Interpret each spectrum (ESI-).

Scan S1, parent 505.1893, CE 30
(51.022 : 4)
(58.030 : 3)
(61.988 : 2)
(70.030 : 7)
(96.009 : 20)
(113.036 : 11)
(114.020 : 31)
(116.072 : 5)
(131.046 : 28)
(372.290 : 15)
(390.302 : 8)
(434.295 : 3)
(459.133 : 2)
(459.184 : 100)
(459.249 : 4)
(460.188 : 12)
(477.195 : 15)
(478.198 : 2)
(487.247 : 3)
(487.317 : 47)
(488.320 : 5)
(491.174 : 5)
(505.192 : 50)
Losses from the precursor: CH2O2 to 459.184. The spectrum may be mixed. Elutes at 708 s.

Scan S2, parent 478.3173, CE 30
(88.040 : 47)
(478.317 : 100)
Tentatively Cholylsarcosine, CC(CCC(=O)N(C)CC(=O)O)C1CCC2C3C(O)CC4CC(O)CCC4(C)C3CC(O)C12C or a related isomer (C27H45NO6, [M-H]-). Likely class: Steroids and steroid derivatives. Estimated probability 0.51. Elutes at 709 s.
Peak assignments: 478.317 precursor | 88.040 C3H6NO2-
Ranked candidates for C27H45NO6 [M-H]-: Cholylsarcosine, CC(CCC(=O)N(C)CC(=O)O)C1CCC2C3C(O)CC4CC(O)CCC4(C)C3CC(O)C12C 13% | Ala-CA, CC(NC(=O)CCC(C)C1CCC2C3C(O)CC4CC(O)CCC4(C)C3CC(O)C12C)C(=O)O 5% | other 82%

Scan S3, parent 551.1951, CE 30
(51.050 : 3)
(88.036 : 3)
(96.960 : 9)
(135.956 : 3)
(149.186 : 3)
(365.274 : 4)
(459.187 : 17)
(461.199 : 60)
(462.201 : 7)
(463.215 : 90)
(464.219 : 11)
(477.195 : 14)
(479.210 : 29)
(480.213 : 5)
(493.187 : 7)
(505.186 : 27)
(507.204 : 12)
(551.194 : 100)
Losses from the precursor: CO2 to 507.204, C2H2O3 to 477.195. Elutes at 709 s.

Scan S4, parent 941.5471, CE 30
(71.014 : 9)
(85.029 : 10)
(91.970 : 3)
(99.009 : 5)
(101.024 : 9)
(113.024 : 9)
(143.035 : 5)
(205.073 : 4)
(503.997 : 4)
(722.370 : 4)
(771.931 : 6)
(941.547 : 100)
Best ion formula, uncertain: C49H81O17-. Estimated probability 0.69. Elutes at 710 s.
Peak assignments: 941.547 precursor | 722.370 C34H58O16-• | 143.035 C6H7O4- | 113.024 C5H5O3- | 101.024 C4H5O3- | 99.009 C4H3O3- | 85.029 C4H5O2- | 71.014 C3H3O2-

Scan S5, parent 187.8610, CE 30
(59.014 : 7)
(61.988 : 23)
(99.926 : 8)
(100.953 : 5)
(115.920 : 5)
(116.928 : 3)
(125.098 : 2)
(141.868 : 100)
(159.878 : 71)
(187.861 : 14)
Reads as inorganic or metal-containing ion. Estimated probability 0.80. Elutes at 711 s.

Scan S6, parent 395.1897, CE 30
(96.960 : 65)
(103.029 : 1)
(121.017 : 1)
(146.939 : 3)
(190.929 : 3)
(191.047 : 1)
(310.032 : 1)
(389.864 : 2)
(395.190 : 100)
Tentatively pregnenolone sulfate, CC(=O)C1CCC2C3CC=C4CC(OS(=O)(=O)O)CCC4(C)C3CCC12C (C21H32O5S, [M-H]-). This scan alone may not settle the call. Estimated probability 0.57. Elutes at 713 s.
Peak assignments: 395.190 precursor | 96.960 HO4S-
Ranked candidates for C21H32O5S [M-H]-: pregnenolone sulfate, CC(=O)C1CCC2C3CC=C4CC(OS(=O)(=O)O)CCC4(C)C3CCC12C 57% | other 43%

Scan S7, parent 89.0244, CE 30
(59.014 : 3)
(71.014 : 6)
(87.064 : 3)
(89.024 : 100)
Likely formula C3H6O3 ([M-H]-, ion C3H5O3-). Estimated probability 0.89. Elutes at 714 s.
Peak assignments: 89.024 precursor | 71.014 C3H3O2- (H2O lost) | 59.014 C2H3O2- (CH2O lost)
Ranked candidates for C3H6O3 [M-H]-: 2-(hydroxymethyl)oxiran-2-ol, OCC1(O)CO1 30% | Glyceraldehyde, O=CC(O)CO 12% | Dihydroxyacetone, O=C(CO)CO 8% | prop-1-ene-1,1,3-triol, OCC=C(O)O (in silico) 3% | other 47%

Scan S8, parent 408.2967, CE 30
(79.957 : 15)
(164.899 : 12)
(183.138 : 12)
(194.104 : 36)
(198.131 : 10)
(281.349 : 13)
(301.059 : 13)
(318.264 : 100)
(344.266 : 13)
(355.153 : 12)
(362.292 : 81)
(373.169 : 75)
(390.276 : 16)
Best ion formula, uncertain: C20H42NO7-. This scan alone may not settle the call. Estimated probability 0.72. Elutes at 714 s.
Peak assignments: 362.292 C19H40NO5- (CH2O2 lost) | 318.264 C17H36NO4- (C3H6O3 lost) | 194.104 C7H16NO5- | 183.138 C11H19O2-

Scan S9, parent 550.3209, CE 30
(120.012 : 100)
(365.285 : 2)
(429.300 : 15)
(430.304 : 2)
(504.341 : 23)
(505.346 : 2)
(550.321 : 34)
Likely formula C30H49NO6S ([M-H]-, ion C30H48NO6S-). Estimated probability 0.85. Elutes at 716 s.
Peak assignments: 550.321 precursor | 429.300 C27H41O4- (C3H7NO2S lost) | 120.012 C3H6NO2S-
Ranked candidates for C30H49NO6S [M-H]-: CC(CCC(SCC(N)C(=O)O)C(C)C(=O)O)C1CCC2C3C(=O)CC4CC(O)CCC4(C)C3CCC12C (in silico) 8% | CC(CCCC(C)C1CCC2C3C(O)CC4CC(=O)CC(SCC(N)C(=O)O)C4(C)C3CCC12C)C(=O)O (in silico) 3% | other 89%

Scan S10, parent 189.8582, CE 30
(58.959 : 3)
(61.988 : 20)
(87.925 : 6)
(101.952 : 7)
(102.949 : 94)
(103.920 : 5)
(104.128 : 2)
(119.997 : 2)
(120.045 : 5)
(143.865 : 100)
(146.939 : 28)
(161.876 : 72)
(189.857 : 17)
Reads as inorganic or metal-containing ion. Estimated probability 0.80. Elutes at 717 s.

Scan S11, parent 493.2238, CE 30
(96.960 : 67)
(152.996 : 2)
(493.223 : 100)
Tentatively Ursodeoxycholic acid 3-sulfate, CC(CCC(=O)O)C1CCC2C3C(O)CC4CC(OS(=O)(=O)O)CCC4(C)C3CCC12C or a related isomer (C24H40O7S, [M+Na-2H]-). Likely class: Steroids and steroid derivatives. Another ion of the same compound would help confirm this. Estimated probability 0.65. Elutes at 717 s.
Peak assignments: 493.223 precursor | 96.960 HO4S-

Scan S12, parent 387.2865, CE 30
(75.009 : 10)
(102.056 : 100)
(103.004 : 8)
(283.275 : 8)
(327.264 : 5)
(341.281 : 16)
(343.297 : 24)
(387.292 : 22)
Best ion formula, uncertain: C20H39N2O5-. Estimated probability 0.66. Elutes at 718 s.
Peak assignments: 343.297 C19H39N2O3- (CO2 lost) | 341.281 C19H37N2O3- (CH2O2 lost) | 327.264 C18H35N2O3- (C2H4O2 lost) | 283.275 C17H35N2O- (C3H4O4 lost) | 103.004 C3H3O4- | 102.056 C4H8NO2- | 75.009 C2H3O3-

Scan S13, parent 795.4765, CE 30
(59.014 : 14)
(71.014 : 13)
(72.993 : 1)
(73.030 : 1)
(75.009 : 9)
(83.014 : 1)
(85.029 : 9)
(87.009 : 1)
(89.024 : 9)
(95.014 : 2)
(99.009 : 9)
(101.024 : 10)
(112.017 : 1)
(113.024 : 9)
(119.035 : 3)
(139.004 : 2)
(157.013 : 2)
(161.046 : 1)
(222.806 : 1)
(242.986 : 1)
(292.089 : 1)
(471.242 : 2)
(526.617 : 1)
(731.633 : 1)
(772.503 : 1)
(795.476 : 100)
No annotation. Elutes at 719 s.

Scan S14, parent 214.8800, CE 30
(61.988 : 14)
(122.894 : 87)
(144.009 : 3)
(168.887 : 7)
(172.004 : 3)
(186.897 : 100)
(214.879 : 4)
Reads as inorganic or metal-containing ion. Estimated probability 0.80. Elutes at 719 s.

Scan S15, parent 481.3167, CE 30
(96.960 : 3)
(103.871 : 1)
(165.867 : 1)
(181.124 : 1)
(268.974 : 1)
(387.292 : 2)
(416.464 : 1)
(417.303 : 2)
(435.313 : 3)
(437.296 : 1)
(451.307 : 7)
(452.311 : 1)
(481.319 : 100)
Best ion formula, uncertain: C27H45O7-. This scan alone may not settle the call. Elutes at 720 s.

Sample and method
Mass spectrometer: Thermo Scientific Q Exactive Plus
